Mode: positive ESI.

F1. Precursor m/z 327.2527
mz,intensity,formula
57.0708,100,C4H9+
109.1012,12,C8H13+
127.1122,36,C8H15O+
327.2513,36,C19H35O4+ (precursor)
Result: Tentative composition C19H35O4+. Retention 120 s.

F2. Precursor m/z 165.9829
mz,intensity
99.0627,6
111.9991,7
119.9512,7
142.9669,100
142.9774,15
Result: Likely inorganic or metal-containing ion. Estimated probability 0.65. Retention 154 s.

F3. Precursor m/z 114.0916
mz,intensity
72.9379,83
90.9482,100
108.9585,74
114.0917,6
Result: Tentative composition C6H12NO+. Much of the strong signal is not assigned to this ion. Retention 162 s.

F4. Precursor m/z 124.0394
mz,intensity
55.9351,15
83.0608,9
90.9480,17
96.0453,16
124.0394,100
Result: Likely formula C6H5NO2 ([M+H]+, ion C6H6NO2+). Retention 515 s.

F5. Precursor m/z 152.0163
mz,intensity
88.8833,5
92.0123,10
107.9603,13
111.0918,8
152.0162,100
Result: Tentative composition C7H6NOS+. Retention 857 s.

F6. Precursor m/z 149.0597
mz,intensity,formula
105.0339,65,C7H5O+ loss of C2H4O
121.0284,49,C7H5O2+ loss of C2H4
121.0395,8,
121.9663,8,
149.0595,100,C9H9O2+ (precursor)
Result: Likely formula C9H8O2 ([M+H]+, ion C9H9O2+). Estimated probability 0.77. Retention 878 s.
Structure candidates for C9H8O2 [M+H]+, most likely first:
Vinyl benzoate, C=COC(=O)c1ccccc1, p=30%
6,7-didehydro-3,4-dihydro-2H-benzo[b][1,4]dioxepine, c1ccc2c(c#1)OCCCO2, p=4%
something else, p=66%

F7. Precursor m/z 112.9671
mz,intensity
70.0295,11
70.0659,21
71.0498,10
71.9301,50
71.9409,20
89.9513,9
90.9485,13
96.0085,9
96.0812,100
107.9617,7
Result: Likely inorganic or metal-containing ion. This scan alone may not settle the call. Estimated probability 0.78. Retention 889 s.

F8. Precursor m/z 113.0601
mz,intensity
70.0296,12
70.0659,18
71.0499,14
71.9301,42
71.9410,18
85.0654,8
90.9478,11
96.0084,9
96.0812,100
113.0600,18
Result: Precursor loses C2H2O to 71.0499. Formula: undetermined. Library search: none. Retention 984 s.

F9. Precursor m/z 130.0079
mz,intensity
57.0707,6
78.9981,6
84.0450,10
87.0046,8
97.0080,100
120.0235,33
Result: Probably not a sample metabolite as such: aluminium adduct ion, AlC3H5NO3+. Estimated probability 0.52. Retention 1085 s.

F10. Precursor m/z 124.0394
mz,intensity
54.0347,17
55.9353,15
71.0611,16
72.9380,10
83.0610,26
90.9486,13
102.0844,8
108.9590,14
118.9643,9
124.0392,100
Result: Tentative composition C6H6NO2+. This spectrum alone may not be enough to confirm it. Retention 1164 s.

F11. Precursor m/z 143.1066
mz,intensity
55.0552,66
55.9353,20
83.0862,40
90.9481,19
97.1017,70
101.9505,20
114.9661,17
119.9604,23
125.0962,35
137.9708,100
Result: Tentative composition C8H15O2+. This spectrum alone may not be enough to confirm it. Much of the strong signal is not assigned to this ion. Retention 1812 s.

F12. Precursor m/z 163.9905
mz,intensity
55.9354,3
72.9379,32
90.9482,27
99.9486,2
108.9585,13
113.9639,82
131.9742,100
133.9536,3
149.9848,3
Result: Likely inorganic or metal-containing ion. Estimated probability 0.80. Retention 1884 s.

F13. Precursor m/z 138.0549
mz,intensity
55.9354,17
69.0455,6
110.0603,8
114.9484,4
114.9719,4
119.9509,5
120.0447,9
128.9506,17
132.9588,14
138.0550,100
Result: Tentative composition C7H8NO2+. This spectrum alone may not be enough to confirm it. Retention 1917 s.

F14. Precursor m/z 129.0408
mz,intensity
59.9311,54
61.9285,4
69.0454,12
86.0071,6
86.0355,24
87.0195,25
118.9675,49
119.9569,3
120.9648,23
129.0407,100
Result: Ion formula C3H5N4O2+; adduct and structure open. Retention 1917 s.

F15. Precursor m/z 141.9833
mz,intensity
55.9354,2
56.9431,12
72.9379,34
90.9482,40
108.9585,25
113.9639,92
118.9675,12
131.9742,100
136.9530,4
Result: Likely inorganic or metal-containing ion. Estimated probability 0.80. Retention 1918 s.

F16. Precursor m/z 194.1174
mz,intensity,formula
50.9207,6,
58.0660,11,C3H8N+ loss of C8H8O2
74.9766,7,
135.0441,44,C8H7O2+ loss of C3H9N
145.1445,8,
145.1588,7,
149.0596,21,C9H9O2+ loss of C2H7N
188.9243,45,
194.1172,100,C11H16NO2+ (precursor)
Result: Ion formula C11H16NO2+; adduct and structure open. Estimated probability 1.00. Retention 2102 s.

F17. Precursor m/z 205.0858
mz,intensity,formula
56.9656,3,
57.0708,7,C4H9+ (piece *CCCC)
72.9379,2,
113.9639,13,
121.0283,3,
131.9741,13,
149.0232,100,C8H5O3+ (piece *C(=O)c1ccccc1C(=O)O)
167.0339,2,
Result: Likely Monobutyl phthalate, CCCCOC(=O)c1ccccc1C(=O)O (C12H14O4, [M+H-H2O]+). Likely class: Benzene and substituted derivatives. Estimated probability 0.73. Retention 2109 s.
Structure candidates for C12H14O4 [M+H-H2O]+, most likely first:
Monobutyl phthalate, CCCCOC(=O)c1ccccc1C(=O)O, p=73%
something else, p=27%

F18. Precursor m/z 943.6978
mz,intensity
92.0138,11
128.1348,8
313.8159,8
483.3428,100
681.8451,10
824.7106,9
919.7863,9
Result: Ion formula C58H96NaO8+; adduct and structure open. Another ion of the same compound would help confirm this. Retention 2346 s.

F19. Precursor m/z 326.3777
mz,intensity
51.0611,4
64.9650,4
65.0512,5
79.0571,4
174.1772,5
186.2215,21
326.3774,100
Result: Ion formula C22H48N+; adduct and structure open. Retention 2428 s.

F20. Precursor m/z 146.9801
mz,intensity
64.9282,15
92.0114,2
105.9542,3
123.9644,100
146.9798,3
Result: Probably not a sample metabolite as such: magnesium adduct ion, MgC2H4N2O2Cl+. Estimated probability 0.69. Retention 2576 s.

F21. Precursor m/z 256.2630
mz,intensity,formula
57.0707,9,C4H9+ loss of C12H25NO
71.0868,5,
88.0765,13,C4H10NO+ loss of C12H24
92.0142,10,
102.0923,6,C5H12NO+ loss of C11H22
256.2631,100,C16H34NO+ (precursor)
Result: [M+H]+ of C16H33NO; probably 4-Dodecylmorpholine, CCCCCCCCCCCCN1CCOCC1 or a near isomer. Estimated probability 0.75. Retention 2613 s.
Structure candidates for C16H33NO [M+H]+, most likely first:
4-Dodecylmorpholine, CCCCCCCCCCCCN1CCOCC1, p=49%
something else, p=51%

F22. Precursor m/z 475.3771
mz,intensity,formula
57.0708,100,C4H9+
69.0702,3,
71.0863,89,C5H11+
85.1018,68,C6H13+
92.0088,3,
92.0140,6,
99.1174,6,C7H15+
149.0232,87,C8H5O3+
167.0341,4,
337.7234,3,
Result: Likely formula C30H50O4 ([M+H]+, ion C30H51O4+). Likely class: Benzene and substituted derivatives. Estimated probability 0.88. Retention 2837 s.
Structure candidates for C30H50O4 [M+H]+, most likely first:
bis(9-methyldecyl) benzene-1,2-dicarboxylate, CC(C)CCCCCCCCOC(=O)c1ccccc1C(=O)OCCCCCCCCC(C)C, p=15%
Diundecyl phthalate, CCCCCCCCCCCOC(=O)c1ccccc1C(=O)OCCCCCCCCCCC, p=7%
bis(3,7,7-trimethyloctyl) benzene-1,2-dicarboxylate, CC(CCCC(C)(C)C)CCOC(=O)c1ccccc1C(=O)OCCC(C)CCCC(C)(C)C, p=5%
something else, p=73%

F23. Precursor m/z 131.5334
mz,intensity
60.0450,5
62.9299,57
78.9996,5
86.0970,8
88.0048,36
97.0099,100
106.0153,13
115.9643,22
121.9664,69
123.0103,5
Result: Formula: undetermined. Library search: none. Retention 3187 s.

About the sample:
Mass spectrometer: Q Exactive
This injection: run type: pooled QC; method: iterative inclusion list acquisition
Study: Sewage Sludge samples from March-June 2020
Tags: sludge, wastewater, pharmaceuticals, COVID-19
